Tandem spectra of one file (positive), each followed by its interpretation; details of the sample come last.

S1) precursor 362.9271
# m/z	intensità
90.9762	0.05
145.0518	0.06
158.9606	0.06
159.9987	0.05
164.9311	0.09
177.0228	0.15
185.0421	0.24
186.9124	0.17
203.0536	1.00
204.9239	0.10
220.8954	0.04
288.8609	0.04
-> Likely inorganic or metal-containing ion. Eluted at 0.2 min.

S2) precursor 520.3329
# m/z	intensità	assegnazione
89.0598	0.55	C4H9O2+
133.0852	1.00
134.0872	0.08
177.0887	0.08
177.1138	0.53	C11H15NO+•
221.1359	0.14
265.1644	0.07	C12H25O6+
503.3088	0.37
-> Composition C22H50NO12+; not identified further. This scan alone may not settle the call. Eluted at 3.2 min.

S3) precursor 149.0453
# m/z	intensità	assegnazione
75.0258	0.13	C3H7S+ loss of C3H6S
91.0541	0.09
93.0356	0.17
115.0024	0.30
120.9749	0.14
132.9632	0.08
132.9828	0.07
133.0138	1.00	C5H9S2+ loss of CH4
134.0122	0.13
138.9878	0.10
149.0437	0.07	C6H13S2+ precursor
-> Ion C6H13S2+, likely [M+H]+ of C6H12S2; structure open. This scan alone may not settle the call. Eluted at 3.2 min.
Ranked candidates for C6H12S2 [M+H]+: Allyl propyl disulfide, C=CCSSCCC: 0.25; 1-Propenyl propyl disulfide, CC=CSSCCC: 0.05; not listed: 0.70

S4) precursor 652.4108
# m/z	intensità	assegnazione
89.0597	0.38	C4H9O2+ (piece *CCOCCO)
133.0859	1.00
134.0890	0.10
175.0942	0.06
177.1133	0.34
221.1389	0.08	C10H21O5+ (piece *CCOCCOCCOCCOCCO)
222.1491	0.04	C13H20NO2+
635.3887	0.27
636.3867	0.08
652.4165	0.15	C28H62NO15+ precursor
-> Likely HO-PEG14-OH, OCCOCCOCCOCCOCCOCCOCCOCCOCCOCCOCCOCCOCCOCCO (C28H58O15, [M+NH4]+). Eluted at 3.5 min.
Ranked candidates for C28H58O15 [M+NH4]+: HO-PEG14-OH, OCCOCCOCCOCCOCCOCCOCCOCCOCCOCCOCCOCCOCCOCCO: 0.85; not listed: 0.15

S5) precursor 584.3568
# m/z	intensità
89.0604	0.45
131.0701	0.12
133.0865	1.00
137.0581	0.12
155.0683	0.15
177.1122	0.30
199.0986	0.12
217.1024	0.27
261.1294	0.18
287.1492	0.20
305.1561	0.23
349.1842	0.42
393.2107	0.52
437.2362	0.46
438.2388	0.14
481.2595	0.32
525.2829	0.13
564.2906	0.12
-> Losses from the precursor: C3H9N to 525.2829. Small ions: 131.0701 C6H11O3+, 89.0604 C4H9O2+. Eluted at 3.8 min.

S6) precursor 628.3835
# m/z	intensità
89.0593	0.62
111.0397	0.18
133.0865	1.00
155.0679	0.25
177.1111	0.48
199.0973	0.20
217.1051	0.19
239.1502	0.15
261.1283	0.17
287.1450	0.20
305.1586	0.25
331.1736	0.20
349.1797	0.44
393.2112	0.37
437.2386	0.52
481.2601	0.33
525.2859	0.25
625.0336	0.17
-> Small ions: 89.0593 C4H9O2+. Eluted at 3.9 min.

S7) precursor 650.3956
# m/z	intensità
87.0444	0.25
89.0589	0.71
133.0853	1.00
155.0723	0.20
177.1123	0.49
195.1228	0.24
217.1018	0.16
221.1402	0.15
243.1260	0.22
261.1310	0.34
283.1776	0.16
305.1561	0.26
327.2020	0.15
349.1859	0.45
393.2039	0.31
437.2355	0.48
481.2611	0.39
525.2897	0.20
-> Small ions: 89.0589 C4H9O2+, 87.0444 C4H7O2+. Eluted at 3.9 min.

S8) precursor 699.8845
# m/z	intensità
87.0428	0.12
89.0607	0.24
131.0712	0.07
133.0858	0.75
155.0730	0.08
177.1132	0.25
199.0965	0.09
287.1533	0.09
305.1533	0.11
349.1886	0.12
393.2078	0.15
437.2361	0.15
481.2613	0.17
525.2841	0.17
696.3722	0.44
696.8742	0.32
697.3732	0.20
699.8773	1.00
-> Not annotated. Eluted at 4.0 min.

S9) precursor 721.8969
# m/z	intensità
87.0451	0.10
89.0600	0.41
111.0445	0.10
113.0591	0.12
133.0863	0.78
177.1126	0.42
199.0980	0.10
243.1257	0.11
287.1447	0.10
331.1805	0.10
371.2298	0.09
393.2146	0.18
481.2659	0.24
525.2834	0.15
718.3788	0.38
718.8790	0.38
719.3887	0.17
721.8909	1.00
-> Small ions: 111.0445 C6H7O2+, 89.0600 C4H9O2+. Eluted at 4.0 min.

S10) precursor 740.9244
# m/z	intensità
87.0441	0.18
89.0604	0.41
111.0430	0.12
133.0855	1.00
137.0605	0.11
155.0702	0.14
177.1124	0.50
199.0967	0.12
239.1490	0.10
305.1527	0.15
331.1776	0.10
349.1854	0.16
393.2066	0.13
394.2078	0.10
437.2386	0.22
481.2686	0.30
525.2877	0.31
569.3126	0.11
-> Small ions: 155.0702 C8H11O3+, 89.0604 C4H9O2+, 87.0441 C4H7O2+. Eluted at 4.0 min.

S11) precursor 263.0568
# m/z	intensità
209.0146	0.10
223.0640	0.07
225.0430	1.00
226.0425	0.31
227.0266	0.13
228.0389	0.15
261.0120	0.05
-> Likely siloxane background ion. Eluted at 5.0 min.

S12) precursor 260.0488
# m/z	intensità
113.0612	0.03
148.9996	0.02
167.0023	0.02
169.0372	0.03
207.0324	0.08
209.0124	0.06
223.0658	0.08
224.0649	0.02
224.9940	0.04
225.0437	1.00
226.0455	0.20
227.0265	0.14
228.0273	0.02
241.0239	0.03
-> Likely siloxane background ion. Eluted at 5.0 min.

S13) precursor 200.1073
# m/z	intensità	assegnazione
81.0337	0.02
91.0541	0.03
106.0657	0.15	C7H8N+ loss of C6H6O
107.0725	0.07
108.0452	0.14	C6H6NO+ loss of C7H8
109.0525	1.00	C6H7NO+•
110.0587	0.03
128.0621	0.04
154.0656	0.05	C11H8N+ loss of C2H6O
156.0768	0.03
167.0731	0.05
170.0954	0.03
182.1000	0.03
185.0817	0.06
198.0931	0.04
200.1085	0.27	C13H14NO+ precursor
-> [M+H]+ of C13H13NO; a weak lead is 3-(4-methylanilino)phenol, Cc1ccc(Nc2cccc(O)c2)cc1 or something close to it. Likely class: Benzene and substituted derivatives. Eluted at 5.1 min.

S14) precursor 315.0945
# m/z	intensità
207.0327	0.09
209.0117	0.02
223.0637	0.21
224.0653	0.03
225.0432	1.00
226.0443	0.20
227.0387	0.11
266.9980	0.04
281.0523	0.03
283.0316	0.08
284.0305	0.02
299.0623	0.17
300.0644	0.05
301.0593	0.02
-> Likely siloxane background ion. Eluted at 6.1 min.

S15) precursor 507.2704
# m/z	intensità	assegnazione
95.0857	0.10	C7H11+
107.0859	0.04	C8H11+
109.1028	0.08
121.1028	0.05
135.1196	0.07
149.0459	0.06
167.0579	0.04
176.9932	0.16	C3H7NaO5P+
195.0027	0.18	C3H9NaO6P+
265.2529	0.04	C18H33O+
269.0401	0.06	C6H15NaO8P+
313.2777	0.26
314.2772	0.05
339.2904	1.00	C21H39O3+
340.2890	0.08
418.9951	0.10
419.9998	0.05
507.2698	0.28	C22H45NaO9P+ precursor
-> Likely the lipid LPG 16:0 (C22H45O9P, [M+Na]+). This scan alone may not settle the call. Eluted at 6.8 min.

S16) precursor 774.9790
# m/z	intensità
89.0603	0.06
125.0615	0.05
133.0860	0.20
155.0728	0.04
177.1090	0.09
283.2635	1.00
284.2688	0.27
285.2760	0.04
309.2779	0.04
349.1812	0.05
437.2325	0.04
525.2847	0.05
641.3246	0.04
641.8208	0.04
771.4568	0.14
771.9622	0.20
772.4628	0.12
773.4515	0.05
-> Small ions: 89.0603 C4H9O2+. Eluted at 7.5 min.

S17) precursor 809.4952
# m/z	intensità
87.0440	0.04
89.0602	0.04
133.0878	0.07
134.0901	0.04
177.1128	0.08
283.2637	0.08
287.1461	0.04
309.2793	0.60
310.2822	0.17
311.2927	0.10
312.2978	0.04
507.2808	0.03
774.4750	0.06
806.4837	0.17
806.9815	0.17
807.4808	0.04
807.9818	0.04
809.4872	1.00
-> Small ions: 89.0602 C4H9O2+, 87.0440 C4H7O2+. Eluted at 7.7 min.

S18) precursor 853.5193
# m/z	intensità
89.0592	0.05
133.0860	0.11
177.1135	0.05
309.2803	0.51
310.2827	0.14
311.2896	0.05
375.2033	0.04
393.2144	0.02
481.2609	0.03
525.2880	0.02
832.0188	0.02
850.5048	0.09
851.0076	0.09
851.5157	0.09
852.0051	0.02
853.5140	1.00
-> Small ions: 89.0592 C4H9O2+. Eluted at 7.7 min.

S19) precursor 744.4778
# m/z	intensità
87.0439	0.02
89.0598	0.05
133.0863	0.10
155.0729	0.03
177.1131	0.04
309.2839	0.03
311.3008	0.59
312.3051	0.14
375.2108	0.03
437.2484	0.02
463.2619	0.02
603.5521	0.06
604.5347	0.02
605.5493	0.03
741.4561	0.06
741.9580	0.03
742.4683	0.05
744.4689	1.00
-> Small ions: 89.0598 C4H9O2+. Eluted at 8.1 min.

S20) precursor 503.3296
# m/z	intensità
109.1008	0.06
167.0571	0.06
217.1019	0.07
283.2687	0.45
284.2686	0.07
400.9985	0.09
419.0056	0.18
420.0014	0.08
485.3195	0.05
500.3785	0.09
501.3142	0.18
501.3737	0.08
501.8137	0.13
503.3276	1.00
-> Losses from the precursor: H2O to 485.3195. Small ions: 109.1008 C8H13+. Eluted at 8.2 min.

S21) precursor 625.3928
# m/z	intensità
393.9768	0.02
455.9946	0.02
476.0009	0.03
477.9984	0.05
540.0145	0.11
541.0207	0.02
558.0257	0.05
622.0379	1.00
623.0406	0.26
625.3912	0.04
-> Ion formula probably C34H57O10+. This spectrum alone may not be enough to confirm it. Some main peaks are unassigned, so the spectrum may be mixed. Eluted at 8.6 min.

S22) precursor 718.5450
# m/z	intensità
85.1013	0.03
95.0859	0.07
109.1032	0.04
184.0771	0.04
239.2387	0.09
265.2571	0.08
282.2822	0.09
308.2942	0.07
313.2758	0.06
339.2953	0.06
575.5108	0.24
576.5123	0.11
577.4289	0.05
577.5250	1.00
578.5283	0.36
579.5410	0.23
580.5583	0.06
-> Losses from the precursor: C2H8NO4P to 577.5250. Small ions: 95.0859 C7H11+. Eluted at 9.5 min.

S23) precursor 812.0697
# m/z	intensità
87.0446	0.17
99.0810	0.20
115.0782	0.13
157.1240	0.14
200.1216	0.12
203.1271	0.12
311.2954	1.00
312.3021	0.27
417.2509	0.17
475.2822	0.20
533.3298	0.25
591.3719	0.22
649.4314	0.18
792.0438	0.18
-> Small ions: 99.0810 C6H11O+, 87.0446 C4H7O2+. Eluted at 10.1 min.

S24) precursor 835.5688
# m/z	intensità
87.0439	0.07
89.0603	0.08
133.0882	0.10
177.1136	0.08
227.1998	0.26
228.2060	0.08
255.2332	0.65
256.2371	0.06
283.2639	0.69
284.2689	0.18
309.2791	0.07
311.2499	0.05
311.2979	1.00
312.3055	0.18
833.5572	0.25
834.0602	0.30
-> Small ions: 89.0603 C4H9O2+, 87.0439 C4H7O2+. Eluted at 10.4 min.

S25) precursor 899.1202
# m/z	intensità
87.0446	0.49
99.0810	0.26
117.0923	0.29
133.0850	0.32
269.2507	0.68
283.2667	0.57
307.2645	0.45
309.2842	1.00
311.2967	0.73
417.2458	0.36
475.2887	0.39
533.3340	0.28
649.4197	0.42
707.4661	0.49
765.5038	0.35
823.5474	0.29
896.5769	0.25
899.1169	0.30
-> Small ions: 99.0810 C6H11O+, 87.0446 C4H7O2+. Eluted at 10.6 min.

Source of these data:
Sample origin: Leptospira
Acquired on: maXis
Method: C18 LC-MS/MS positive mode, maXis
Strain: Paris
Medium: medium with vitamin B12
Data set: Leptospira-media-test
Tags: Leptospira media
